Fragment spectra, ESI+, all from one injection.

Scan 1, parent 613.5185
91.054[21] (C7H7+)
93.070[13] (C7H9+)
95.086[40] (C7H11+)
97.101[14] (C7H13+)
105.070[18] (C8H9+)
107.085[10] (C8H11+)
109.101[20] (C8H13+)
117.070[8] (C9H9+)
119.085[25] (C9H11+)
121.101[11] (C9H13+)
123.117[12] (C9H15+)
131.085[10] (C10H11+)
133.101[18] (C10H13+)
147.116[8] (C11H15+)
157.101[7] (C12H13+)
161.132[6] (C12H17+)
171.117[5] (C13H15+)
203.179[18] (C15H23+)
269.226[6] (C20H29+)
327.289[100] (C20H39O3+)
381.298[8] (C23H41O4+)
613.519[19] (precursor)
-> Ion formula probably C40H69O4+. Observed at 1529 s.

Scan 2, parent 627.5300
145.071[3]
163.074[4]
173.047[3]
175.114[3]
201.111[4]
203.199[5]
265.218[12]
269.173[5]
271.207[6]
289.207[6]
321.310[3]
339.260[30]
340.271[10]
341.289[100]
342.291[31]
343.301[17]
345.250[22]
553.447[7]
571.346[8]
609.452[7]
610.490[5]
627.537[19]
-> Ion formula probably C41H71O4+. This scan alone may not settle the call. Much of the strong signal is not assigned to this ion. Observed at 1535 s.

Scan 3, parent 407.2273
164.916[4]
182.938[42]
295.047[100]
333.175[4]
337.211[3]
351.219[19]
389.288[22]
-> Ion formula probably C20H39O4S2+. This scan alone may not settle the call. Much of the strong signal is not assigned to this ion. Observed at 1536 s.

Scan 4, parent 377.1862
265.062[53] (C13H14O4P+)
321.125[100] (C17H22O4P+ loss of C4H8)
377.187[60] (precursor)
-> Ion formula probably C21H30O4P+. This scan alone may not settle the call. (p = 0.72). Observed at 1516 s.

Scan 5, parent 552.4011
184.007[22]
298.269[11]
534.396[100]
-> Composition C28H59NO7P+; not identified further. This scan alone may not settle the call. Observed at 1500 s.

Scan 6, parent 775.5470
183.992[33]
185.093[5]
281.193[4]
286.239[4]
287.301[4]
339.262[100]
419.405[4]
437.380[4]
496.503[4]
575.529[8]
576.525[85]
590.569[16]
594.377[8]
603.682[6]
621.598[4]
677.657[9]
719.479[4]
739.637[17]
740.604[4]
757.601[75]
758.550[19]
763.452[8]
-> Ion formula probably C42H80O10P+. This scan alone may not settle the call. Much of the strong signal is not assigned to this ion. Observed at 1537 s.

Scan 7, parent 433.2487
153.942[6]
265.062[21] (C13H14O4P+)
321.125[83] (C17H22O4P+)
339.061[8]
345.929[5]
377.187[100] (C21H30O4P+ loss of C4H8)
433.251[27] (precursor)
-> Ion C25H38O4P+, likely [M+H]+ of C25H37O4P; structure open. (p = 0.83). Observed at 1516 s.

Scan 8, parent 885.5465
341.249[12] (C23H33O2+)
625.538[100] (C38H73O6+)
867.601[13]
-> Tentatively the lipid PI 38:5 (C47H81O13P, [M+H]+). This scan alone may not settle the call. (p = 0.66). Observed at 1537 s.

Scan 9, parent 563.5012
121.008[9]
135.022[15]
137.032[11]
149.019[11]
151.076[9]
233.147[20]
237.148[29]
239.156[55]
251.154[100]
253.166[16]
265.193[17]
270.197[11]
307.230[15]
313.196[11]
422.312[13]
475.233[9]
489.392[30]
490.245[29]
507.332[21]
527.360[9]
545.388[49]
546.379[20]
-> Composition C36H67O4+; not identified further. This scan alone may not settle the call. Observed at 1517 s.

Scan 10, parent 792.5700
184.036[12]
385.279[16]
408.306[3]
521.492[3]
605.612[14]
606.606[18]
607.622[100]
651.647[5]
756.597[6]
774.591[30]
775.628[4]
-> Ion formula probably C42H83NO10P+. This scan alone may not settle the call. Observed at 1527 s.

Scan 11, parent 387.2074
275.083[33] (C16H16ClO2+)
331.146[100] (C20H24ClO2+ loss of C4H8)
387.208[92] (precursor)
-> Ion C24H32ClO2+, likely [M+H]+ of C24H31ClO2; structure open. This scan alone may not settle the call. (p = 0.70). Observed at 1539 s.
Candidates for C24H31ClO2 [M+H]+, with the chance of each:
CC(C)(C)C1=CC(=C2C=C(C(C)(C)C)C(=O)C(C(C)(C)C)=C2)C=C(Cl)C1=O (0.31)
other (0.69)

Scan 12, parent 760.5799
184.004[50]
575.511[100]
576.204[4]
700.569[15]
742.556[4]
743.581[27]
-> Ion formula probably C42H83NO8P+. This scan alone may not settle the call. Observed at 1519 s.

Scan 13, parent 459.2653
95.049[3]
96.045[4]
117.880[3]
272.892[4]
291.078[10] (C15H16O4P+)
347.140[54] (C19H24O4P+)
360.132[3]
403.202[100] (C23H32O4P+ loss of C4H8)
438.831[4]
439.933[3]
453.669[3]
456.930[3]
459.263[6] (precursor)
-> Ion formula probably C27H40O4P+. (p = 0.54). Observed at 1504 s.

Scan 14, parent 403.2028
197.035[10] (C9H10O3P+)
274.866[3]
291.078[51] (C15H16O4P+)
347.140[100] (C19H24O4P+ loss of C4H8)
403.203[66] (precursor)
-> Ion formula probably C23H32O4P+. (p = 0.60). Observed at 1505 s.
Candidates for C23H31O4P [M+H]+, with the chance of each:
Cc1cc2c(c(C(C)(C)C)c1)OP(=O)(O)Oc1c(cc(C)cc1C(C)(C)C)C2 (0.31)
other (0.69)

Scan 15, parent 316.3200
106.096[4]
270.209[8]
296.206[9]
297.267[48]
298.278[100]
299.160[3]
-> Composition C19H42NO2+; not identified further. This scan alone may not settle the call. Much of the strong signal is not assigned to this ion. Observed at 1541 s.

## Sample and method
Species: Homo sapiens
Mass spectrometer: LTQ Orbitrap Velos
Preparation in this study: Lipids extracted from infected cells; LC-MS on LTQ Orbitrap Velos in positive ionization mode.
Study design: Lipidomics of human 2B4 cells mock-infected or infected with icSARS-CoV or the icSARS-CoV delta ORF6 mutant at MOI 5. Cells were harvested over a time course from 0 to 72 h post-infection, with replicates per group.
Sample metadata: treatment: icSARS-CoV delta ORF6 mutant infection; method: lipidomics, positive ionization, LTQ Orbitrap Velos; strain: 2B4; material: cells; dose: MOI 5; time: 12 h post-infection
Data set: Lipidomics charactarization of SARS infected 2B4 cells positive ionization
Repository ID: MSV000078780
